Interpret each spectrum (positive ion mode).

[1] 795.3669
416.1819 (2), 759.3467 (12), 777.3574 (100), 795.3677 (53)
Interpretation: Losses from the precursor: H2O to 777.3574, 2 H2O to 759.3467. RT = 170 s

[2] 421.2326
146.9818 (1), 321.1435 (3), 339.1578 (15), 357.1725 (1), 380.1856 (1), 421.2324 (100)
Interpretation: Ion formula probably C18H39NaO7P+. RT = 317 s

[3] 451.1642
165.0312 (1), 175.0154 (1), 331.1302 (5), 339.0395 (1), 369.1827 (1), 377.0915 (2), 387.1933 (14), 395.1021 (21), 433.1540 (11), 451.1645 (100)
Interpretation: Formula candidates: C19H33O8P2+ (100% of fragment height). The first would be C19H32O8P2 as [M+H]+. If C19H33O8P2+: assigned ions: 433.1540 C19H31O7P2+, 395.1021 C15H25O8P2+, 377.0915 C15H23O7P2+. Losses from the precursor: H2O to 433.1540, C4H8 to 395.1021. RT = 250 s

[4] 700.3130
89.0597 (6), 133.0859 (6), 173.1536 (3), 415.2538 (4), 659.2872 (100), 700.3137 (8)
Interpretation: Formula candidates: C28H50N3O17+ (100% of fragment height). Fragments with one fitting formula: 89.0597 C4H9O2+. RT = 339 s

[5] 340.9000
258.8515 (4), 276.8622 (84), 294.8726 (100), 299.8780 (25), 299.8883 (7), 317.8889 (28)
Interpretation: Reads as inorganic or metal-containing ion. Confidence 0.65. RT = 467 s

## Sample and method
Source: Methylobacter tundripaludum
Mass spectrometer: Q-Exactive
Preparation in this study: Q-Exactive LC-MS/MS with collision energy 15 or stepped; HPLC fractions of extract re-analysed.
Data set: Methylobacter Natural Product Discovery
Repository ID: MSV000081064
